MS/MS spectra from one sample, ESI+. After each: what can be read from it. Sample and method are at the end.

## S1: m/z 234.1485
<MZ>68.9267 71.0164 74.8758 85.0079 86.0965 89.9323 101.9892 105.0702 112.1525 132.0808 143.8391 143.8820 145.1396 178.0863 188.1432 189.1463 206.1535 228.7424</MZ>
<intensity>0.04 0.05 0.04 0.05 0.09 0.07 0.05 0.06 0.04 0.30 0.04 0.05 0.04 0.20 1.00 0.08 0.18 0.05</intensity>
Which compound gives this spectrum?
Ion formula probably C14H20NO2+. A better scan would help confirm this. RT = 16.9 min.
Fragment ions: m/z 206.1535 C13H20NO+ loss of CO | m/z 188.1432 C13H18N+ loss of CH2O2 | m/z 178.0863 C10H12NO2+ loss of C4H8 | m/z 132.0808 C9H10N+ | m/z 105.0702 C8H9+ | m/z 86.0965 C5H12N+

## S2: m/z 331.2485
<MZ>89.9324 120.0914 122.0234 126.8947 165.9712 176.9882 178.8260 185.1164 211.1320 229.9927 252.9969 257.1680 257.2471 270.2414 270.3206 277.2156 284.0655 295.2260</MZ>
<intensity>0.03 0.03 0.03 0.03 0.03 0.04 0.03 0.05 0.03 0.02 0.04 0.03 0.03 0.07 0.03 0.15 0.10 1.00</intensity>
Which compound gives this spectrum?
Ion formula probably C18H35O5+. RT = 17.1 min

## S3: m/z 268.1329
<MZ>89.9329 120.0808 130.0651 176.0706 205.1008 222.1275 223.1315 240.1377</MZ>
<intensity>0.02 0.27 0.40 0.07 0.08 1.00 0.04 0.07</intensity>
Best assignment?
C17H18NO2+; most likely C17H17NO2 as [M+H]+. No structure assigned. RT = 17.4 min.
Fragment ions: m/z 222.1275 C16H16N+ loss of CH2O2 | m/z 205.1008 C16H13+ loss of CH5NO2 | m/z 176.0706 C10H10NO2+ loss of C7H8 | m/z 130.0651 C9H8N+ | m/z 120.0808 C8H10N+
Candidates for C17H17NO2 [M+H]+, with the chance of each: 17% 2-(1,3-dihydroisoindol-2-yl)-3-phenylpropanoic acid, O=C(O)C(Cc1ccccc1)N1Cc2ccccc2C1 | 6% 1-benzyl-1,2,3,4-tetrahydroisoquinoline-3-carboxylic acid, O=C(O)C1Cc2ccccc2C(Cc2ccccc2)N1 | 3% O=C(O)C(Cc1ccccc1)NC=Cc1ccccc1 (in silico) | 74% other

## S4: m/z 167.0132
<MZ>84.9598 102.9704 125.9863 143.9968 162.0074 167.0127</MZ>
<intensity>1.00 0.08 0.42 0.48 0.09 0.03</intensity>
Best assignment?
Reads as inorganic or metal-containing ion. RT = 17.4 min

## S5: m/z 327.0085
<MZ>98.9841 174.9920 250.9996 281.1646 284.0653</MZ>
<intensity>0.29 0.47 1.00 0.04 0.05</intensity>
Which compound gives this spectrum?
C9H19Cl3O4P+; most likely C9H18Cl3O4P as [M+H]+. No structure assigned. Likely class: Organic phosphoric acids and derivatives. RT = 17.7 min.
Fragment ions: m/z 250.9996 C6H14Cl2O4P+ loss of C3H5Cl
Candidates for C9H18Cl3O4P [M+H]+, with the chance of each: 30% Tris(1-chloro-2-propyl)phosphate, CC(CCl)OP(=O)(OC(C)CCl)OC(C)CCl | 3% bis(1-chloropropan-2-yl) 2-chloropropyl phosphate, CC(Cl)COP(=O)(OC(C)CCl)OC(C)CCl | 67% other

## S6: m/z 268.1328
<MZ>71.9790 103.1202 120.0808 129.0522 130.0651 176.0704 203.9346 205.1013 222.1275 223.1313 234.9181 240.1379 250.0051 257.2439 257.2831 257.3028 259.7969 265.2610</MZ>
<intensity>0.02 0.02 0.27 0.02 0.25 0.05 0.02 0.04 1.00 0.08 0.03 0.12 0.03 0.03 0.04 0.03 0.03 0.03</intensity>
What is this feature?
Ion formula probably C17H18NO2+. May be an in-source fragment. RT = 18.1 min.
Fragment ions: m/z 240.1379 C16H18NO+ loss of CO | m/z 222.1275 C16H16N+ loss of CH2O2 | m/z 205.1013 C16H13+ loss of CH5NO2 | m/z 176.0704 C10H10NO2+ loss of C7H8 | m/z 130.0651 C9H8N+ | m/z 120.0808 C8H10N+

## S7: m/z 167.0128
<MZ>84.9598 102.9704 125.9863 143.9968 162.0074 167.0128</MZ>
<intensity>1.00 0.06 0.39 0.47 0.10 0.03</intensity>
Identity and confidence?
Reads as inorganic or metal-containing ion. RT = 18.2 min

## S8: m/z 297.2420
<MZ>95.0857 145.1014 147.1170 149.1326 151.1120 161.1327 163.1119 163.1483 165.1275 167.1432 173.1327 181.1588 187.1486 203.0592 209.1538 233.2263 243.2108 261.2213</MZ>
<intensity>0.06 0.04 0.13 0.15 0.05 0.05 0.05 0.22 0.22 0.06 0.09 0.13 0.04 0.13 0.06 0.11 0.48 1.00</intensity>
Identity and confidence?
C18H33O3+; most likely C18H32O3 as [M+H]+. No structure assigned. RT = 18.9 min.
Fragment ions: m/z 261.2213 C18H29O+ loss of 2 H2O | m/z 243.2108 C18H27+ loss of 3 H2O | m/z 233.2263 C17H29+ loss of CH2O2 + H2O | m/z 209.1538 C13H21O2+ loss of C5H12O | m/z 181.1588 C12H21O+ | m/z 167.1432 C11H19O+ | m/z 165.1275 C11H17O+ | m/z 163.1483 C12H19+ | m/z 163.1119 C11H15O+ | m/z 161.1327 C12H17+ | m/z 151.1120 C10H15O+ | m/z 149.1326 C11H17+ | m/z 147.1170 C11H15+ | m/z 145.1014 C11H13+ | m/z 95.0857 C7H11+

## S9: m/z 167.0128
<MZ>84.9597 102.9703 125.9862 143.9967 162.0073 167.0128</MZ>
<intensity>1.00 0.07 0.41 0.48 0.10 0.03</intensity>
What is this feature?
Reads as inorganic or metal-containing ion. RT = 19.2 min

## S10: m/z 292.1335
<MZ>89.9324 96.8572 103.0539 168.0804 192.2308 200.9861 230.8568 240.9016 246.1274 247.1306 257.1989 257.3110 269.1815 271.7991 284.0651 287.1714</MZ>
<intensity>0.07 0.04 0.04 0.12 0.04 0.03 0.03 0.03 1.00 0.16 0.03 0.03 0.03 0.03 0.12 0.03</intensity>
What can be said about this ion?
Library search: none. Candidate ion formulas, none certain: C19H18NO2+ (35% of fragment height); C11H22N3O4S+ (35% of fragment height). If right, neutral C19H17NO2, [M+H]+. Under C19H18NO2+: fragments: 246.1274 C18H16N+, 168.0804 C12H10N+. Mass differences fit CH2O2 to 246.1274. RT = 19.7 min

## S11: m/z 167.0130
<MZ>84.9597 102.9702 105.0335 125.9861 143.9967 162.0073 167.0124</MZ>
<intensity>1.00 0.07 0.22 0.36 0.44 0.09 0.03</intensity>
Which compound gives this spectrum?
Reads as inorganic or metal-containing ion. RT = 19.8 min

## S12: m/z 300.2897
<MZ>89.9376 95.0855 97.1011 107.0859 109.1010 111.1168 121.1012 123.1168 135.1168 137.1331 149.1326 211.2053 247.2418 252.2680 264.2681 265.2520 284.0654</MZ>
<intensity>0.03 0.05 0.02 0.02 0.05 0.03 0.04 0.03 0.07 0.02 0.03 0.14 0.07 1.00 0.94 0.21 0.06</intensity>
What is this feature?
C18H38NO2+; most likely C18H37NO2 as [M+H]+. No structure assigned. RT = 20.4 min

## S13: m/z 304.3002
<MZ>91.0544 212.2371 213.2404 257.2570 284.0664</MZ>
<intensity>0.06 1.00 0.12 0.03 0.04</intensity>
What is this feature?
Ion formula probably C21H38N+. Likely class: Benzene and substituted derivatives. A better scan would help confirm this. RT = 20.9 min.
Fragment ions: m/z 212.2371 C14H30N+ loss of C7H8 | m/z 91.0544 C7H7+

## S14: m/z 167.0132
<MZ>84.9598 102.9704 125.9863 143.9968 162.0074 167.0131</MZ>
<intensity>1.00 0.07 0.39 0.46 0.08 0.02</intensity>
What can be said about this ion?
Reads as inorganic or metal-containing ion. RT = 20.9 min

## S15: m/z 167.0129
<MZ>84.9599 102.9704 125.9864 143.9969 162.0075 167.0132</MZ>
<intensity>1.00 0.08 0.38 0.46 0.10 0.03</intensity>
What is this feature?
Reads as inorganic or metal-containing ion. RT = 21.6 min

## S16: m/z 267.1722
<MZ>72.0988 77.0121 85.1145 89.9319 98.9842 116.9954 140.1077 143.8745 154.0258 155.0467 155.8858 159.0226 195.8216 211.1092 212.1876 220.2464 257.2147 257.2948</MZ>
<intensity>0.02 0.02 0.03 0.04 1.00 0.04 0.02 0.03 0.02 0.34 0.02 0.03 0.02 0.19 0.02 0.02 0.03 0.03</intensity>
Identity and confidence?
[M+H]+ of C12H27O4P; best candidate, uncertain: Tributyl phosphate, CCCCOP(=O)(OCCCC)OCCCC. A better scan would help confirm this. RT = 21.8 min.
Fragment ions: m/z 211.1092 C8H20O4P+ loss of C4H8 | m/z 155.0467 C4H12O4P+ | m/z 98.9842 H4O4P+
Candidates for C12H27O4P [M+H]+, with the chance of each: 57% Tributyl phosphate, CCCCOP(=O)(OCCCC)OCCCC | 4% Triisobutyl phosphate, CC(C)COP(=O)(OCC(C)C)OCC(C)C | 39% other

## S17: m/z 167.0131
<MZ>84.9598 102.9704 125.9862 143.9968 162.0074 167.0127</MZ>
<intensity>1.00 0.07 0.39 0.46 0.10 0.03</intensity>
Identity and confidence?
Reads as inorganic or metal-containing ion. RT = 22.1 min

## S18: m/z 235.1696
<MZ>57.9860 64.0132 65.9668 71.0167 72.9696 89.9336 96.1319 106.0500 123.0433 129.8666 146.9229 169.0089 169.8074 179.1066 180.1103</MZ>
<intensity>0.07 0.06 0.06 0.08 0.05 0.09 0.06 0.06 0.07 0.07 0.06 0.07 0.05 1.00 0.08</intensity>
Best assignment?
Ion formula probably C15H23O2+. A better scan would help confirm this. RT = 22.3 min.
Fragment ions: m/z 179.1066 C11H15O2+ loss of C4H8

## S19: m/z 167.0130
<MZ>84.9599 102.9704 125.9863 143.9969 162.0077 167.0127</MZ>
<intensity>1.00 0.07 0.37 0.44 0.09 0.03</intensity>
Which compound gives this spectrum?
Reads as inorganic or metal-containing ion. RT = 22.7 min

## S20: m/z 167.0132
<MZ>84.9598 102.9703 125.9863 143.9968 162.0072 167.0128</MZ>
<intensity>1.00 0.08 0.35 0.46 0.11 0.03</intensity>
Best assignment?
Reads as inorganic or metal-containing ion. RT = 23.8 min

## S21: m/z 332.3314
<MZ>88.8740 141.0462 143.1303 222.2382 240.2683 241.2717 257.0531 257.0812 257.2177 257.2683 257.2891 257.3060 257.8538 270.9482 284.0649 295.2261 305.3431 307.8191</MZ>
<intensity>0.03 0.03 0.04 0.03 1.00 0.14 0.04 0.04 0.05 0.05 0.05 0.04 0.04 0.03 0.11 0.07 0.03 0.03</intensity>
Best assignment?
Likely Benzyl-dimethyl-tetradecylammonium, CCCCCCCCCCCCCC[N+](C)(C)Cc1ccccc1 or a close isomer (C23H42N, [M]+). Likely class: Benzene and substituted derivatives. A better scan would help confirm this. RT = 23.8 min.
Fragment ions: m/z 240.2683 C16H34N+ loss of C7H8
Candidates for C23H42N [M]+, with the chance of each: 82% Benzyl-dimethyl-tetradecylammonium, CCCCCCCCCCCCCC[N+](C)(C)Cc1ccccc1 | 18% other

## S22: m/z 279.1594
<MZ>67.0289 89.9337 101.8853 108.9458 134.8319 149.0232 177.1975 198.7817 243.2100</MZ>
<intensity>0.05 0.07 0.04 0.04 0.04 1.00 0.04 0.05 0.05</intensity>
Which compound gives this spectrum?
Ion formula probably C16H23O4+. Likely class: Benzene and substituted derivatives. RT = 24.0 min.
Fragment ions: m/z 149.0232 C8H5O3+
Candidates for C16H22O4 [M+H]+, with the chance of each: 30% Diisobutyl phthalate, CC(C)COC(=O)c1ccccc1C(=O)OCC(C)C | 70% other

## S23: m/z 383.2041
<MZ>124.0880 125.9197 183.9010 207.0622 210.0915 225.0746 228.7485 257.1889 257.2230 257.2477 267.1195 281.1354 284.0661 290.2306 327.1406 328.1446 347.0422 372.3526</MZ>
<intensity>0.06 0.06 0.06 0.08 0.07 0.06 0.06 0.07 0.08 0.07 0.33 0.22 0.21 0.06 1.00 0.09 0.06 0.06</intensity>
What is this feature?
The ion is C18H32NaO7+. A better scan would help confirm this. RT = 24.5 min

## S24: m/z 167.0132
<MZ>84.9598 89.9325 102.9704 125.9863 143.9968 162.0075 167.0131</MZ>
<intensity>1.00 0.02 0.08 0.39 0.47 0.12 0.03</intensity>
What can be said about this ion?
Reads as inorganic or metal-containing ion. RT = 24.6 min

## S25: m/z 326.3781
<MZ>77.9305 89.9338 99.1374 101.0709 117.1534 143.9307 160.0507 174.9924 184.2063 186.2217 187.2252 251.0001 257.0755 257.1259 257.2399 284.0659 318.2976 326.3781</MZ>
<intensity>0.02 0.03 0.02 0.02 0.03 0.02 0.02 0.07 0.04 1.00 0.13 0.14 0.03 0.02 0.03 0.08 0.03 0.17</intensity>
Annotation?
Ion formula probably C22H48N+. RT = 24.8 min.
Fragment ions: m/z 326.3781 C22H48N+ (precursor) | m/z 186.2217 C12H28N+
Candidates for C22H48N [M]+, with the chance of each: 30% Didecyl-dimethylammonium, CCCCCCCCCC[N+](C)(C)CCCCCCCCCC | 70% other

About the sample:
Source given for the study: Actinobacteria
Preparation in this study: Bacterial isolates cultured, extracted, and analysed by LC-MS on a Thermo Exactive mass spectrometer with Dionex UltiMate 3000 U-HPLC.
Title: Awakening ancient polar Actinobacteria: diversity, evolution and specialized metabolite potential
Repository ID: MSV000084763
